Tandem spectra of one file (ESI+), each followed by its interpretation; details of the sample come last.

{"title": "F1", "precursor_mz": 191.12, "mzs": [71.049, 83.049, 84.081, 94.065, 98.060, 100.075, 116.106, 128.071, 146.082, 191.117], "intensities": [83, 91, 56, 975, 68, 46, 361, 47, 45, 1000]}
Fragments with one fitting formula: 84.081 C5H10N+, 71.049 C4H7O+. RT 14.6 min.

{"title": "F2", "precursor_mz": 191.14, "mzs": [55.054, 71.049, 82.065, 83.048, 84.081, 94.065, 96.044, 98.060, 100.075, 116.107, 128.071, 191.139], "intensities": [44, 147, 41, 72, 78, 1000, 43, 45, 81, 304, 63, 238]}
Fragments with one fitting formula: 116.107 C6H14NO+, 100.075 C5H10NO+, 84.081 C5H10N+, 71.049 C4H7O+. RT 14.6 min.

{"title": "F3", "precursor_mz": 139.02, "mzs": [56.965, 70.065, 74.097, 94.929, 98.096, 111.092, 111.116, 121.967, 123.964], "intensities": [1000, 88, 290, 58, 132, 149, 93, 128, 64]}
Not annotated. RT 14.6 min.

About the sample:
Source: Homo sapiens
Instrument: Q Exactive
Sample metadata: clinical group: resistant hypertension patients; extract: chloroform/methanol/water (1:3:1); smoking: ExSmoker; material: urine; method: pHILIC, Q Exactive, positive mode MS/MS
Dataset: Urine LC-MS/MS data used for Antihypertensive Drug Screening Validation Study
